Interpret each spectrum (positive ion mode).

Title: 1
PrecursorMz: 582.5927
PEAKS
• 101.059, 0.04
• 120.989, 0.04
• 281.298, 0.11
• 282.279, 1.00 <C18H36NO+>
• 283.290, 0.07
• 299.153, 0.05
• 299.307, 0.38 <C18H39N2O+>
• 300.305, 0.06
• 300.325, 0.04 <C19H42NO+>
• 327.354, 0.04
• 402.294, 0.05
• 458.295, 0.04
• 537.551, 0.05
• 541.413, 0.05
$$$$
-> Ion C36H76N3O2+, likely [M+NH4]+ of C36H72N2O2; structure open. This scan alone may not settle the call. It comes off at 10.4 min.
Ranked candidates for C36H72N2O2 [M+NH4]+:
N-[2-(hexadecanoylamino)ethyl]octadecanamide, CCCCCCCCCCCCCCCCCC(=O)NCCNC(=O)CCCCCCCCCCCCCCC 0.25
none of these 0.75

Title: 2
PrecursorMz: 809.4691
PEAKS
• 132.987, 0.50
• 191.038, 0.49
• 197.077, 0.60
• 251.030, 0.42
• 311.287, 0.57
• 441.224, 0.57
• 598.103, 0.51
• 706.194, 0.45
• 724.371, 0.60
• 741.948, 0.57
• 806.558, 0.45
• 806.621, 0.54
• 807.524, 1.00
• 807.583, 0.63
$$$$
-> Ion formula probably C42H75KO10P+. Another ion of the same compound would help confirm this. It comes off at 10.7 min.

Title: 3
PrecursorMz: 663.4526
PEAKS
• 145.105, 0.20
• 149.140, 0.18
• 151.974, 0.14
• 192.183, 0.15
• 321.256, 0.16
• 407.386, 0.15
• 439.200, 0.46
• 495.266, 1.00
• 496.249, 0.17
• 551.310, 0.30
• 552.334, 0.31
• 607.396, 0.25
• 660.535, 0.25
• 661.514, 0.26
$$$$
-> The ion is C42H64O4P+. This scan alone may not settle the call. It comes off at 10.4 min.

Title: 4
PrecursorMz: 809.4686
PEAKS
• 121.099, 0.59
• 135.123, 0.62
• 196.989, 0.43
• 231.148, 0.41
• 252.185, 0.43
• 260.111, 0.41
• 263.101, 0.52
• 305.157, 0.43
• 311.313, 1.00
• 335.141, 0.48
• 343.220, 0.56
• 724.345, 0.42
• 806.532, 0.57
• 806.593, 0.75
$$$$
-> Ion formula probably C42H75KO10P+. Another ion of the same compound would help confirm this. It comes off at 10.7 min.

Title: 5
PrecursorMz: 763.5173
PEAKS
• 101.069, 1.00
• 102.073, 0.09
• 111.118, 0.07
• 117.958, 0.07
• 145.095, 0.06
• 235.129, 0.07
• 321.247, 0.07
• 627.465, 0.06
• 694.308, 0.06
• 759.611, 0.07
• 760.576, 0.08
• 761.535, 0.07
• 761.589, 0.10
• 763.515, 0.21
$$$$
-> Low-mass fragments fit 111.118 C8H15+, 101.069 C4H9N2O+. No confident formula. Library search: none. It comes off at 10.4 min.

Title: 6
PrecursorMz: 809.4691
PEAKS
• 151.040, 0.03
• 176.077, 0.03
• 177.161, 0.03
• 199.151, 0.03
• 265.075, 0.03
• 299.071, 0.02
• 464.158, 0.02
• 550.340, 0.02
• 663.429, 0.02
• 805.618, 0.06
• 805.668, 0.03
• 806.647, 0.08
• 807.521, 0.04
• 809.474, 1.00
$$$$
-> Ion formula probably C42H75KO10P+. Another ion of the same compound would help confirm this. It comes off at 10.7 min.

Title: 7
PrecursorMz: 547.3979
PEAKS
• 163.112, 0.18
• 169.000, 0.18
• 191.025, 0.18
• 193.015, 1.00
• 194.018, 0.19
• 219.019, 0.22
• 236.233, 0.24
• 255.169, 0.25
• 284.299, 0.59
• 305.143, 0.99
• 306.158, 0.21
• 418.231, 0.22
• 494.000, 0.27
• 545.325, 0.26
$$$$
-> The ion is C33H55O6+. This scan alone may not settle the call. Much of the strong signal is not assigned to this ion. It comes off at 9.8 min.

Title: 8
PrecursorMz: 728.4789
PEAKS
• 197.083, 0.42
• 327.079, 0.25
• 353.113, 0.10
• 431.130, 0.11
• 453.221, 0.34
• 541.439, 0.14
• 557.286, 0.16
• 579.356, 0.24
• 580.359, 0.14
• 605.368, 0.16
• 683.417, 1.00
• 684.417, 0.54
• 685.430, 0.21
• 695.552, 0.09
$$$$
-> Mass differences fit C2H7N to 683.417. No confident formula. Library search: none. It comes off at 10.2 min.

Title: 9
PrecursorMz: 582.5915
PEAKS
• 212.206, 0.10
• 248.035, 0.08
• 272.281, 0.12
• 281.291, 0.16
• 282.243, 0.12 <C17H32NO2+>
• 282.280, 1.00 <C18H36NO+>
• 283.293, 0.19
• 299.305, 0.32 <C18H39N2O+>
• 313.256, 0.09
• 401.283, 0.10
• 403.286, 0.13
• 413.150, 0.10
• 537.508, 0.21
• 579.367, 0.11
$$$$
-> Ion formula probably C36H76N3O2+. This scan alone may not settle the call. It comes off at 10.4 min.
Ranked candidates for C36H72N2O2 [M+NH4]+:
N-[2-(hexadecanoylamino)ethyl]octadecanamide, CCCCCCCCCCCCCCCCCC(=O)NCCNC(=O)CCCCCCCCCCCCCCC 0.30
none of these 0.70

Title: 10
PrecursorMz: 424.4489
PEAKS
• 126.121, 0.05
• 144.148, 0.04
• 158.150, 0.05
• 159.197, 0.04
• 184.172, 0.04
• 191.192, 0.05
• 256.265, 1.00 <C16H34NO+>
• 257.268, 0.08
• 259.245, 0.06
• 270.307, 0.04
• 275.276, 0.06
• 284.295, 0.17 <C18H38NO+>
• 422.380, 0.06
• 422.433, 0.22
$$$$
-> Likely N-dodecylhexadecanamide, CCCCCCCCCCCCCCCC(=O)NCCCCCCCCCCCC or a close isomer (C28H57NO, [M+H]+). It comes off at 9.8 min.
Ranked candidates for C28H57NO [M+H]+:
N-dodecylhexadecanamide, CCCCCCCCCCCCCCCC(=O)NCCCCCCCCCCCC 0.71
none of these 0.29

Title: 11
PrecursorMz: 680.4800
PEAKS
• 439.209, 0.20
• 495.264, 1.00 <C30H40O4P+>
• 496.267, 0.38
• 551.325, 0.82 <C34H48O4P+>
• 552.327, 0.29
• 553.318, 0.11
• 607.388, 0.78 <C38H56O4P+>
• 608.384, 0.21 <C37H55NO4P+>
• 609.388, 0.12
• 663.446, 0.19
• 664.428, 0.07
• 664.468, 0.06
• 665.451, 0.05
• 677.449, 0.06
$$$$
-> Ion formula probably C42H67NO4P+. It comes off at 10.3 min.

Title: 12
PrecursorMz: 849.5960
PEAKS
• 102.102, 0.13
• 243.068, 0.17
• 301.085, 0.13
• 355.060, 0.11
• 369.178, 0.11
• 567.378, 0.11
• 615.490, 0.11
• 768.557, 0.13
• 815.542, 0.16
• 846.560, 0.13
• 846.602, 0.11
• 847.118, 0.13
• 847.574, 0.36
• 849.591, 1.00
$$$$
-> Low-mass fragments fit 102.102 C4H12N3+. No confident formula. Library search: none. It comes off at 10.6 min.

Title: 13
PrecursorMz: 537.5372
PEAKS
• 98.983, 0.05
• 117.967, 0.05
• 127.966, 0.07
• 256.212, 0.04
• 281.302, 0.15
• 282.280, 1.00 <C18H36NO+>
• 283.289, 0.16
• 299.310, 0.35
• 300.343, 0.06
• 363.791, 0.05
• 401.163, 0.06
• 408.818, 0.05
• 453.802, 0.05
• 487.471, 0.05
$$$$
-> [M+H]+ of C34H68N2O2; a weak lead is N-[2-(hexadecanoylamino)ethyl]hexadecanamide, CCCCCCCCCCCCCCCC(=O)NCCNC(=O)CCCCCCCCCCCCCCC or something close to it. This scan alone may not settle the call. It comes off at 10.4 min.
Ranked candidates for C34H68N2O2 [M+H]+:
N-[2-(hexadecanoylamino)ethyl]hexadecanamide, CCCCCCCCCCCCCCCC(=O)NCCNC(=O)CCCCCCCCCCCCCCC 0.59
none of these 0.41

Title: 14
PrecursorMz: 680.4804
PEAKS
• 439.200, 0.36 <C26H32O4P+>
• 440.201, 0.10 <C25H31NO4P+>
• 482.228, 0.10
• 495.269, 0.81 <C30H40O4P+>
• 496.273, 0.30
• 551.328, 1.00 <C34H48O4P+>
• 552.330, 0.37
• 553.336, 0.16
• 607.394, 1.00 <C38H56O4P+>
• 607.652, 0.10
• 608.396, 0.15
• 663.446, 0.51
• 664.461, 0.19
• 677.432, 0.16
$$$$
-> [M+NH4]+ of C42H63O4P, probably Tris(2,4-di-tert-butylphenyl)phosphate, CC(C)(C)c1ccc(OP(=O)(Oc2ccc(C(C)(C)C)cc2C(C)(C)C)Oc2ccc(C(C)(C)C)cc2C(C)(C)C)c(C(C)(C)C)c1. Likely class: Organic phosphoric acids and derivatives. This scan alone may not settle the call. It comes off at 10.4 min.
Ranked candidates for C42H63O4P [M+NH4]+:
Tris(2,4-di-tert-butylphenyl)phosphate, CC(C)(C)c1ccc(OP(=O)(Oc2ccc(C(C)(C)C)cc2C(C)(C)C)Oc2ccc(C(C)(C)C)cc2C(C)(C)C)c(C(C)(C)C)c1 0.75
none of these 0.25

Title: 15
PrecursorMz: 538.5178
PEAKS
• 125.135, 0.05
• 135.118, 0.05
• 229.809, 0.04
• 236.237, 0.10 <C16H30N+>
• 252.265, 0.12
• 264.269, 1.00 <C18H34N+>
• 265.272, 0.18
• 282.275, 0.28
• 283.279, 0.07
• 298.225, 0.04
• 300.050, 0.05
• 319.796, 0.05
• 352.190, 0.05
• 401.281, 0.05
$$$$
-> Tentatively the lipid Cer 34:1;O2 (C34H67NO3, [M+H]+). This scan alone may not settle the call. It comes off at 9.9 min.

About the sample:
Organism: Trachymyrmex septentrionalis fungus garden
Instrument: maXis
Sample metadata: extract: DCM:MeOH 2:1; method: C18 UHPLC, maXis Q-TOF ESI; material: fungus garden
Data set: 20180213 NSF FGA metadata MassIVE
